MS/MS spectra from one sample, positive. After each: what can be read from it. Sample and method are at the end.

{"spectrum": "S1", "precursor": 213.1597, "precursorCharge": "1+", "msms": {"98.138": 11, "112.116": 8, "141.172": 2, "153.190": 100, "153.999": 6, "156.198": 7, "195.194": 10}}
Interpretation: Composition C11H21N2O2+; not identified further. This scan alone may not settle the call. Much of the strong signal is not assigned to this ion. Retention time: 81.9 min.

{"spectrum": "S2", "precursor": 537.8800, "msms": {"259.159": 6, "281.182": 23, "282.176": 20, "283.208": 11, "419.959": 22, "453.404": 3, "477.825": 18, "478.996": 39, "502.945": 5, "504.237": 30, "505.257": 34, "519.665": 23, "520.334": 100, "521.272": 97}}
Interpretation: Reads as inorganic or metal-containing ion. This scan alone may not settle the call. Confidence 0.78. Retention time: 82.5 min.

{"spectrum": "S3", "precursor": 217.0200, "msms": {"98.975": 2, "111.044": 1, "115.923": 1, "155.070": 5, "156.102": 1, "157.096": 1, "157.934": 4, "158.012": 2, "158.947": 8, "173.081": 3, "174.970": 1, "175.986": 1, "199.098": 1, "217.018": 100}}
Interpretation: No confident match or formula. Retention time: 82.0 min.

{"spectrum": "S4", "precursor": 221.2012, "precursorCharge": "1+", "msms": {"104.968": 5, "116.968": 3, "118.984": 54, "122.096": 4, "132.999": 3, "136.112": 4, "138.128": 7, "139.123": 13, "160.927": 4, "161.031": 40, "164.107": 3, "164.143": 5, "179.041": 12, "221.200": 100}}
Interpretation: Ion formula probably C14H25N2+. This ion alone may not settle the call. Retention time: 81.2 min.

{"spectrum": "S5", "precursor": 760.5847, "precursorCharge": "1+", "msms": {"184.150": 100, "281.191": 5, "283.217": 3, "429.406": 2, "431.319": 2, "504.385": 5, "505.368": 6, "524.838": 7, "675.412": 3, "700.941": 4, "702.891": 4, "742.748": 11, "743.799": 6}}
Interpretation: Ion formula probably C42H83NO8P+. This scan alone may not settle the call. Much of the strong signal is not assigned to this ion. Retention time: 82.1 min.

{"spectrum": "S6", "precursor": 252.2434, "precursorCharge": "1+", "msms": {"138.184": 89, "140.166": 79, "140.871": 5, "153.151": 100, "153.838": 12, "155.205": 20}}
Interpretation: Composition C15H30N3+; not identified further. This scan alone may not settle the call. Much of the strong signal is not assigned to this ion. Retention time: 82.6 min.

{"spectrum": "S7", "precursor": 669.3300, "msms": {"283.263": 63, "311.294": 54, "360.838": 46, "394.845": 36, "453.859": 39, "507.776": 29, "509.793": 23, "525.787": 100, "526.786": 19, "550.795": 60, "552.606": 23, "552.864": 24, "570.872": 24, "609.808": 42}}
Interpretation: Ion formula probably C34H55O9P2+. The call may need more than this one scan. Much of the strong signal is not assigned to this ion. Retention time: 81.6 min.

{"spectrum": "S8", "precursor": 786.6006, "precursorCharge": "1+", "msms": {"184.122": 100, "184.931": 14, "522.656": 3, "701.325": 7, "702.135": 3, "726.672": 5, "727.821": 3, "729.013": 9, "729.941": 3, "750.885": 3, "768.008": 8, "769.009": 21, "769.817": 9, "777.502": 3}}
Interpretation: Ion formula probably C44H85NO8P+. Much of the strong signal is not assigned to this ion. Retention time: 83.0 min.

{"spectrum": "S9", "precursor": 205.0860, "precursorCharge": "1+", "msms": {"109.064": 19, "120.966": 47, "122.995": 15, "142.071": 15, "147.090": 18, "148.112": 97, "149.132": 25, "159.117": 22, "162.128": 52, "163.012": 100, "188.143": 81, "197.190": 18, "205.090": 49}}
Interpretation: Unknown. Retention time: 82.0 min.

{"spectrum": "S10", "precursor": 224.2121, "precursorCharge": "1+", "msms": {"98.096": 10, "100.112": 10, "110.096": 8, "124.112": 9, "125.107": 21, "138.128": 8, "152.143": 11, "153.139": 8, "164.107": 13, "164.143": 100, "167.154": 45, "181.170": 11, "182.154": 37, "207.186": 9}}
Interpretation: Likely formula C13H25N3 ([M+H]+, ion C13H26N3+). Confidence 0.87. Retention time: 82.1 min.
Fragment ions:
98.096: C6H12N+
100.112: C6H14N+
110.096: C7H12N+
124.112: C8H14N+
125.107: C7H13N2+
138.128: C9H16N+
152.143: C10H18N+
153.139: C9H17N2+
164.143: C11H18N+
167.154: C10H19N2+
181.170: C11H21N2+
207.186: C13H23N2+
Chance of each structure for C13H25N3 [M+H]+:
CC(C)C1N2CC3(C)CN1CC(C)(C2)C3N 0.11
something else 0.89

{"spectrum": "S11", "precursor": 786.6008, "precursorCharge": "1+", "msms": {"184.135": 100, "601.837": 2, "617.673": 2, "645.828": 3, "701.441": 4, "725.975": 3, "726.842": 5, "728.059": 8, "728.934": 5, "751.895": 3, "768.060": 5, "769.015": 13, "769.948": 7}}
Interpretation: Ion formula probably C44H85NO8P+. Much of the strong signal is not assigned to this ion. Retention time: 82.0 min.

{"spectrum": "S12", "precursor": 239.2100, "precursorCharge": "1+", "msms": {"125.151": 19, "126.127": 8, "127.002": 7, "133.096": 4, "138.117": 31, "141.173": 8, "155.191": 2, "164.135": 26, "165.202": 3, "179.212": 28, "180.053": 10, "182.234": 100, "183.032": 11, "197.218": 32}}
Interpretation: Composition C14H27N2O+; not identified further. This scan alone may not settle the call. Much of the strong signal is not assigned to this ion. Retention time: 82.3 min.

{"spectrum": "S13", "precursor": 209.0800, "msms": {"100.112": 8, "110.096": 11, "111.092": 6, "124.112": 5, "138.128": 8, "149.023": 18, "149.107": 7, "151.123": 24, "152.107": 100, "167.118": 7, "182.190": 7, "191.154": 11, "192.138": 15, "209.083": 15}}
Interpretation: Ion formula probably C11H13O4+. This scan alone may not settle the call. Retention time: 82.5 min.

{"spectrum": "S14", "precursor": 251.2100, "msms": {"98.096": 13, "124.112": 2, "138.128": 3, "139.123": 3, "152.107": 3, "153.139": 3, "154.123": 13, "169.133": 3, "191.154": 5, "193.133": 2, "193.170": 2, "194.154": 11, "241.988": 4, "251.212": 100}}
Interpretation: Ranked ion formulas (unconfirmed): C15H27N2O+ 0.84. Top candidate: [M+H]+ of C15H26N2O. Under C15H27N2O+: peaks explained: 194.154 C12H20NO+, 193.170 C12H21N2+, 193.133 C11H17N2O+, 191.154 C12H19N2+, 169.133 C9H17N2O+, 154.123 C9H16NO+, 153.139 C9H17N2+, 152.107 C9H14NO+, 139.123 C8H15N2+, 138.128 C9H16N+, 124.112 C8H14N+, 98.096 C6H12N+. Retention time: 81.6 min.

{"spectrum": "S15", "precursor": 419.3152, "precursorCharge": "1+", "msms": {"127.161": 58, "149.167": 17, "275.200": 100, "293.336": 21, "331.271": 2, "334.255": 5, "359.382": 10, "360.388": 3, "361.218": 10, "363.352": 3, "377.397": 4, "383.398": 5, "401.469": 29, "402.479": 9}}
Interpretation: Ion formula probably C26H43O4+. Much of the strong signal is not assigned to this ion. Retention time: 82.2 min.

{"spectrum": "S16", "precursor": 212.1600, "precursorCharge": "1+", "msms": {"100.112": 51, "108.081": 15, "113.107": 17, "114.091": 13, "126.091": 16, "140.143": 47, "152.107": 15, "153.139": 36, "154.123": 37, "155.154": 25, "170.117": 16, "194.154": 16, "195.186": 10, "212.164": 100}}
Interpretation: Not annotated. Retention time: 82.0 min.

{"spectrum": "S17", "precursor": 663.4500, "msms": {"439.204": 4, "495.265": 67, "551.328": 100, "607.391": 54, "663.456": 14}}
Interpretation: [M+H]+ of C42H63O4P, probably Tris(2,4-di-tert-butylphenyl)phosphate, CC(C)(C)c1ccc(OP(=O)(Oc2ccc(C(C)(C)C)cc2C(C)(C)C)Oc2ccc(C(C)(C)C)cc2C(C)(C)C)c(C(C)(C)C)c1. Confidence 0.80. Retention time: 81.7 min.
Fragment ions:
495.265: C30H40O4P+
551.328: C34H48O4P+
607.391: C38H56O4P+
663.456: precursor
Chance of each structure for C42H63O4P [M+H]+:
Tris(2,4-di-tert-butylphenyl)phosphate, CC(C)(C)c1ccc(OP(=O)(Oc2ccc(C(C)(C)C)cc2C(C)(C)C)Oc2ccc(C(C)(C)C)cc2C(C)(C)C)c(C(C)(C)C)c1 0.80
tris(3,5-ditert-butylphenyl) phosphate, CC(C)(C)c1cc(OP(=O)(Oc2cc(C(C)(C)C)cc(C(C)(C)C)c2)Oc2cc(C(C)(C)C)cc(C(C)(C)C)c2)cc(C(C)(C)C)c1 0.04
something else 0.16

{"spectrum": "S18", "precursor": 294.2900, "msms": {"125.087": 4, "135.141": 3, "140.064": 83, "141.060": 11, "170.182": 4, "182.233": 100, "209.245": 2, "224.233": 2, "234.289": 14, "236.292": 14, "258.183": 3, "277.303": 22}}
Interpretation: Composition C18H36N3+; not identified further. This scan alone may not settle the call. Much of the strong signal is not assigned to this ion. Retention time: 82.9 min.

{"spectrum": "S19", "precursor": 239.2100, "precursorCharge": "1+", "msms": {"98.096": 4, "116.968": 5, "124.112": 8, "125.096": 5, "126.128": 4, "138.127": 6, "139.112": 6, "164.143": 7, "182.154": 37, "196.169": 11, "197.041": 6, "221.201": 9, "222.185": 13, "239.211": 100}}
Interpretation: Likely formula C14H26N2O ([M+H]+, ion C14H27N2O+). Confidence 0.71. Retention time: 81.3 min.
Fragment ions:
98.096: C6H12N+
124.112: C8H14N+
125.096: C8H13O+
126.128: C8H16N+
138.127: C9H16N+
139.112: C9H15O+
164.143: C11H18N+
182.154: C11H20NO+
196.169: C12H22NO+
221.201: C14H25N2+
222.185: C14H24NO+
239.211: precursor

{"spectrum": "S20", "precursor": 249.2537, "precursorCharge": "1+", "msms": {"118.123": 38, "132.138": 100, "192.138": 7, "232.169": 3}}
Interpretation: Low-mass fragments fit 132.138 C7H18NO+, 118.123 C6H16NO+. Retention time: 82.0 min.

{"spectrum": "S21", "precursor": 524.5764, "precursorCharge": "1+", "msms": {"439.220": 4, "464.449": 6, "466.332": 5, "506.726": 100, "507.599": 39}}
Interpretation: Ion formula probably C35H74NO+. Retention time: 81.8 min.

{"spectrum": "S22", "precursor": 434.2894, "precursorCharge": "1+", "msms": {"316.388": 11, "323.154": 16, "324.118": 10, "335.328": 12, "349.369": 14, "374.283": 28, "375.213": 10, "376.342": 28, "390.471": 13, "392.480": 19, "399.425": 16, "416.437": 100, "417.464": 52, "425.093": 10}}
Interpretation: Ion formula probably C25H40NO5+. Much of the strong signal is not assigned to this ion. Retention time: 82.3 min.

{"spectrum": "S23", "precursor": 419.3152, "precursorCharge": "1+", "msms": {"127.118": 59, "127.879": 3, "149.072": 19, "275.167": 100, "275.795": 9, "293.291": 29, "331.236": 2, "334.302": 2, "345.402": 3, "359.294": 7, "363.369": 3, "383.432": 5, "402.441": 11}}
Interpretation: Ion formula probably C26H43O4+. This scan alone may not settle the call. Much of the strong signal is not assigned to this ion. Retention time: 81.2 min.

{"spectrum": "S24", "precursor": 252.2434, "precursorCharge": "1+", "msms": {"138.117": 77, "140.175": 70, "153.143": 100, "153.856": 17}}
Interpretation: Composition C15H30N3+; not identified further. This scan alone may not settle the call. Much of the strong signal is not assigned to this ion. Retention time: 81.6 min.

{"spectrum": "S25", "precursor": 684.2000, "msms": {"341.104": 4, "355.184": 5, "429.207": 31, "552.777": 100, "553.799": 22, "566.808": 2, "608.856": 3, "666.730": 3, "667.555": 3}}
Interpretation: Reads as siloxane background ion. This scan alone may not settle the call. Confidence 0.93. Retention time: 82.1 min.

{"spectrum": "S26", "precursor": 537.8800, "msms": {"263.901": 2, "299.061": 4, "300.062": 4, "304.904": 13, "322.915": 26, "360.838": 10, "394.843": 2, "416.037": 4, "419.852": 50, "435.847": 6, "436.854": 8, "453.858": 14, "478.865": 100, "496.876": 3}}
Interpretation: Reads as inorganic or metal-containing ion. Confidence 0.80. Retention time: 81.4 min.

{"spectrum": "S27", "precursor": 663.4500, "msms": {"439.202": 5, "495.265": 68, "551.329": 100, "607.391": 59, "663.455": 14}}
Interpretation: [M+H]+ of C42H63O4P, probably Tris(2,4-di-tert-butylphenyl)phosphate, CC(C)(C)c1ccc(OP(=O)(Oc2ccc(C(C)(C)C)cc2C(C)(C)C)Oc2ccc(C(C)(C)C)cc2C(C)(C)C)c(C(C)(C)C)c1. Confidence 0.80. Retention time: 82.8 min.
Fragment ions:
439.202: C26H32O4P+
495.265: C30H40O4P+
551.329: C34H48O4P+
607.391: C38H56O4P+
663.455: precursor
Chance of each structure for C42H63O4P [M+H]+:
Tris(2,4-di-tert-butylphenyl)phosphate, CC(C)(C)c1ccc(OP(=O)(Oc2ccc(C(C)(C)C)cc2C(C)(C)C)Oc2ccc(C(C)(C)C)cc2C(C)(C)C)c(C(C)(C)C)c1 0.80
tris(3,5-ditert-butylphenyl) phosphate, CC(C)(C)c1cc(OP(=O)(Oc2cc(C(C)(C)C)cc(C(C)(C)C)c2)Oc2cc(C(C)(C)C)cc(C(C)(C)C)c2)cc(C(C)(C)C)c1 0.04
something else 0.16

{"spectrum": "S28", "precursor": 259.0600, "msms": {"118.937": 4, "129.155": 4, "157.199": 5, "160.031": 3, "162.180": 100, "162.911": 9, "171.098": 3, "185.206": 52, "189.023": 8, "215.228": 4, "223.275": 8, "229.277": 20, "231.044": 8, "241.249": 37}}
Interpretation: Ion formula probably C14H11O5+. This scan alone may not settle the call. Much of the strong signal is not assigned to this ion. Retention time: 82.9 min.

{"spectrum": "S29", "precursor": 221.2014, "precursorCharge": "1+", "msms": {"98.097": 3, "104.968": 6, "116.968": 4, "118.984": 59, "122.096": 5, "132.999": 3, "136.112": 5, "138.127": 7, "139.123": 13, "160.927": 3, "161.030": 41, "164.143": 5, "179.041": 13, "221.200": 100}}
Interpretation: Ion formula probably C14H25N2+. This ion alone may not settle the call. Retention time: 82.5 min.

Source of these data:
Organism: Homo sapiens
Instrument: LTQ Orbitrap Velos
Study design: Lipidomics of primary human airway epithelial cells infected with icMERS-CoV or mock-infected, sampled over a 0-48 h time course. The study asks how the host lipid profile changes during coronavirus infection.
Treatment: mock infection
Method: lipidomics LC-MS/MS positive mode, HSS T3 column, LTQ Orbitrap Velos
Material: primary human airway epithelial cells
Time: 36 h
Project: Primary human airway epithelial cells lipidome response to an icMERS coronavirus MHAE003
